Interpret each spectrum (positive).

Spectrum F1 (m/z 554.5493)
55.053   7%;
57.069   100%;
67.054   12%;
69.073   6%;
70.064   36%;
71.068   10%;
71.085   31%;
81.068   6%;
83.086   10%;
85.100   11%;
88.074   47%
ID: Ion formula probably C35H72NO3+. (p = 0.88). Elutes at 2.6 min.
Peaks: m/z 85.100 C6H13+; m/z 83.086 C6H11+; m/z 81.068 C6H9+; m/z 71.085 C5H11+; m/z 67.054 C5H7+; m/z 57.069 C4H9+; m/z 55.053 C4H7+

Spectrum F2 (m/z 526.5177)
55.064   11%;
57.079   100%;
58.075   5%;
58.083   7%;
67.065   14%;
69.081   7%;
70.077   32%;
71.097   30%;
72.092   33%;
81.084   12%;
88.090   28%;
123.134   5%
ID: The ion is C33H68NO3+. A better scan would help confirm this. Some main peaks are unassigned, so the spectrum may be mixed. Elutes at 2.5 min.

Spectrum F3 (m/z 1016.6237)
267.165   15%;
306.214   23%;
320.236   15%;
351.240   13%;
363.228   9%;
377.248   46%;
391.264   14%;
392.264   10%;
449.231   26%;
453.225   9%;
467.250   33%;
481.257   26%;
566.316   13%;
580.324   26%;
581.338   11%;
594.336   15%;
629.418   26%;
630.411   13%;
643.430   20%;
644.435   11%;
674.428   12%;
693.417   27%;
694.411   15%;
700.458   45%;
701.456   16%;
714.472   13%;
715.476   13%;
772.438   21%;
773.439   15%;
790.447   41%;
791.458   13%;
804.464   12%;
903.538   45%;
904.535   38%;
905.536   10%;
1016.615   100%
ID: C50H87N7NaO13+; most likely C50H87N7O13 as [M+Na]+. No structure assigned. Likely class: Peptidomimetics. A better scan would help confirm this. (p = 0.85). Elutes at 2.6 min.

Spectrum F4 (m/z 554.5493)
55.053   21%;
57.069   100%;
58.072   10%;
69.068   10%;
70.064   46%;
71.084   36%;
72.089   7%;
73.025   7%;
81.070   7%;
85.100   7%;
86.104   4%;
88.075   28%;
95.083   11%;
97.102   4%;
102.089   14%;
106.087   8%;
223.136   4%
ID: Ion formula probably C35H72NO3+. (p = 0.88). Elutes at 2.6 min.
Peaks: m/z 97.102 C7H13+; m/z 85.100 C6H13+; m/z 81.070 C6H9+; m/z 71.084 C5H11+; m/z 69.068 C5H9+; m/z 57.069 C4H9+; m/z 55.053 C4H7+

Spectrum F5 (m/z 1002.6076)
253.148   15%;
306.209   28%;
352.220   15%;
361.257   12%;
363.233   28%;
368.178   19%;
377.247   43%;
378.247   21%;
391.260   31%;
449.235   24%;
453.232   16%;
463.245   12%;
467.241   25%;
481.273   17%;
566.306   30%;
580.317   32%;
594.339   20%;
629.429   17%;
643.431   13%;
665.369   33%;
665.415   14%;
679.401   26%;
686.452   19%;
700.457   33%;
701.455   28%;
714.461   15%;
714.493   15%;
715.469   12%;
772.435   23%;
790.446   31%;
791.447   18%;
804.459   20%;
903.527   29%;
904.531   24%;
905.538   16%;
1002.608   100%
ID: Tentatively CC(C)CCCCCCC1CC(=O)NC(CCC(=O)O)C(=O)NC(CC(C)C)C(=O)NC(CC(C)C)C(=O)NC(C(C)C)C(=O)NC(CC(=O)O)C(=O)NC(CC(C)C)C(=O)NC(C(C)C)C(=O)O1 or a related isomer (C49H85N7O13, [M+Na]+). Likely class: Peptidomimetics. A better scan would help confirm this. (p = 0.52). Elutes at 2.6 min.

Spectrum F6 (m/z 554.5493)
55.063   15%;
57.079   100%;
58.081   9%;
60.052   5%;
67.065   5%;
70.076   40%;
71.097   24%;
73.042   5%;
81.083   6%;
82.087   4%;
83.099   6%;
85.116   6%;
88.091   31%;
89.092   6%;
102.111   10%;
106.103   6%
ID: Ion formula probably C35H72NO3+. A better scan would help confirm this. Some main peaks are unassigned, so the spectrum may be mixed. Elutes at 2.5 min.

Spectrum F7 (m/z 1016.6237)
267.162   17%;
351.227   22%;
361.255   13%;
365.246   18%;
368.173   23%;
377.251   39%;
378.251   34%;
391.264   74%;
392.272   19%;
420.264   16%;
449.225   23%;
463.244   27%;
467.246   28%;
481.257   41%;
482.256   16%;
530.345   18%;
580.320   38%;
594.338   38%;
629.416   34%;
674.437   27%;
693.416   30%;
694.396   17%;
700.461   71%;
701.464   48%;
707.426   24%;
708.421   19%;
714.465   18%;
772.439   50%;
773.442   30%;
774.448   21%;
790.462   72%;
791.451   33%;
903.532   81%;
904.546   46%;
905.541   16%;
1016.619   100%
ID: C50H87N7NaO13+; most likely C50H87N7O13 as [M+Na]+. No structure assigned. Likely class: Peptidomimetics. (p = 0.87). Elutes at 2.6 min.
Peaks: m/z 1016.619 C50H87N7NaO13+ precursor; m/z 267.162 C16H19N4+

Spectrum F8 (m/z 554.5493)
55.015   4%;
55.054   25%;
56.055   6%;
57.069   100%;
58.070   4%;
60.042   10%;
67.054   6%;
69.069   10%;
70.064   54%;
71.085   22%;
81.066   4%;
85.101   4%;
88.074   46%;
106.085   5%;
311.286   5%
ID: Ion formula probably C35H72NO3+. (p = 0.88). Elutes at 2.5 min.
Peaks: m/z 85.101 C6H13+; m/z 71.085 C5H11+; m/z 69.069 C5H9+; m/z 67.054 C5H7+; m/z 57.069 C4H9+; m/z 55.054 C4H7+

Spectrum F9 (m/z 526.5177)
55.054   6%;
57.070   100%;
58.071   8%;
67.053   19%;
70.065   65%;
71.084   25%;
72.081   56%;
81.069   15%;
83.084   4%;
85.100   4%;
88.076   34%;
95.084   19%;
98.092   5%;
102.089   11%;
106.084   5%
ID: The ion is C33H68NO3+. A better scan would help confirm this. (p = 0.94). Elutes at 2.5 min.
Peaks: m/z 95.084 C7H11+; m/z 85.100 C6H13+; m/z 83.084 C6H11+; m/z 81.069 C6H9+; m/z 71.084 C5H11+; m/z 67.053 C5H7+; m/z 57.070 C4H9+; m/z 55.054 C4H7+

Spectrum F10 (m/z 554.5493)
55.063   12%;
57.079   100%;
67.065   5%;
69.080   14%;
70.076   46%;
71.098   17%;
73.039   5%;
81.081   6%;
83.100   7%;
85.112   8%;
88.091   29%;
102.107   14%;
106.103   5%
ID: Ion formula probably C35H72NO3+. A better scan would help confirm this. Some main peaks are unassigned, so the spectrum may be mixed. Elutes at 2.5 min.

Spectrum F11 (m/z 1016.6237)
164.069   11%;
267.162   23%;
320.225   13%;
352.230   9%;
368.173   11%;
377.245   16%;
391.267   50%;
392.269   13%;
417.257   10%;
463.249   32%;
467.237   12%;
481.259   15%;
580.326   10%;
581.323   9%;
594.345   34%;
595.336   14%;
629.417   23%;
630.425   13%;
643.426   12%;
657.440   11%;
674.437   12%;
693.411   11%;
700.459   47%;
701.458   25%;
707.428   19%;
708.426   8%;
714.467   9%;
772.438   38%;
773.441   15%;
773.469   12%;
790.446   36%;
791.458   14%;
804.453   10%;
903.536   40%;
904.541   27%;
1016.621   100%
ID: C50H87N7NaO13+; most likely C50H87N7O13 as [M+Na]+. No structure assigned. Likely class: Peptidomimetics. (p = 0.87). Elutes at 2.6 min.
Peaks: m/z 1016.621 C50H87N7NaO13+ precursor; m/z 320.225 C13H30N5O4+; m/z 267.162 C16H19N4+

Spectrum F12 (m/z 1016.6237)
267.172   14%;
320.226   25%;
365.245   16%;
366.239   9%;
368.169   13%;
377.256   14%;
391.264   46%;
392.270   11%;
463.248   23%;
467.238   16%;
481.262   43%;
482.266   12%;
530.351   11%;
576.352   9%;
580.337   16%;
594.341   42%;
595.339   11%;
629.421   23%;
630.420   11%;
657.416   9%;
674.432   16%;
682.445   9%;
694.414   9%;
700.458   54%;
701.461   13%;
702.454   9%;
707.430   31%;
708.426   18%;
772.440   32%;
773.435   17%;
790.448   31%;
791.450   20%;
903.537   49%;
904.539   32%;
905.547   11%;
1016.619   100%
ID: C50H87N7NaO13+; most likely C50H87N7O13 as [M+Na]+. No structure assigned. Likely class: Peptidomimetics. (p = 0.89). Elutes at 2.6 min.
Peaks: m/z 1016.619 C50H87N7NaO13+ precursor; m/z 320.226 C13H30N5O4+

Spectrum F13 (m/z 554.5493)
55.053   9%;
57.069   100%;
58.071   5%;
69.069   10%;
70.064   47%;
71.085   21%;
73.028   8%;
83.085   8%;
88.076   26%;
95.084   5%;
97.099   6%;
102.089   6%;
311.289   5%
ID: Ion formula probably C35H72NO3+. (p = 0.88). Elutes at 2.6 min.
Peaks: m/z 95.084 C7H11+; m/z 83.085 C6H11+; m/z 73.028 C3H5O2+; m/z 71.085 C5H11+; m/z 69.069 C5H9+; m/z 57.069 C4H9+; m/z 55.053 C4H7+

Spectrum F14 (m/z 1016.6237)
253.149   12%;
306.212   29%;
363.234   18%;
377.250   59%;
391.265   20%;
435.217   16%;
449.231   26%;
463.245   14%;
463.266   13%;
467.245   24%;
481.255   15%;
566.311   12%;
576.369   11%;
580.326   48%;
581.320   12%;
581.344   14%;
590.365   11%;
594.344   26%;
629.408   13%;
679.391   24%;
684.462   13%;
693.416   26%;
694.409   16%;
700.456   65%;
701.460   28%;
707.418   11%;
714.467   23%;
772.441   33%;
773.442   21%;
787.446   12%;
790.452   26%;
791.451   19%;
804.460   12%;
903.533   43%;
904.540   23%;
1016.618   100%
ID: C50H87N7NaO13+; most likely C50H87N7O13 as [M+Na]+. No structure assigned. Likely class: Peptidomimetics. A better scan would help confirm this. (p = 0.85). Elutes at 2.6 min.
Peaks: m/z 1016.618 C50H87N7NaO13+ precursor; m/z 253.149 C8H21N4O5+

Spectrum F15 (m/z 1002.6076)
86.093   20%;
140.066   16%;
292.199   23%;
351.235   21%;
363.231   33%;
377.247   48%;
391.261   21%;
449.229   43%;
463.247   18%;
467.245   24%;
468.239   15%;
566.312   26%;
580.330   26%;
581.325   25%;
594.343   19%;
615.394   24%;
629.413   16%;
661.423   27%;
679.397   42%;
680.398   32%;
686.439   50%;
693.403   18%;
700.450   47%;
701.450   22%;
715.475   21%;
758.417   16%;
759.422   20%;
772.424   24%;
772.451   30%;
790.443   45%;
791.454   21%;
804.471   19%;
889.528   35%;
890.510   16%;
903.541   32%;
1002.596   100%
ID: Tentatively CC(C)CCCCCCC1CC(=O)NC(CCC(=O)O)C(=O)NC(CC(C)C)C(=O)NC(CC(C)C)C(=O)NC(C(C)C)C(=O)NC(CC(=O)O)C(=O)NC(CC(C)C)C(=O)NC(C(C)C)C(=O)O1 or a related isomer (C49H85N7O13, [M+Na]+). Likely class: Peptidomimetics. A better scan would help confirm this. (p = 0.52). Elutes at 2.6 min.

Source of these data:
Source: Antarctic bacteria
MS platform: Agilent QTOF
This injection: medium: ISP4
Dataset: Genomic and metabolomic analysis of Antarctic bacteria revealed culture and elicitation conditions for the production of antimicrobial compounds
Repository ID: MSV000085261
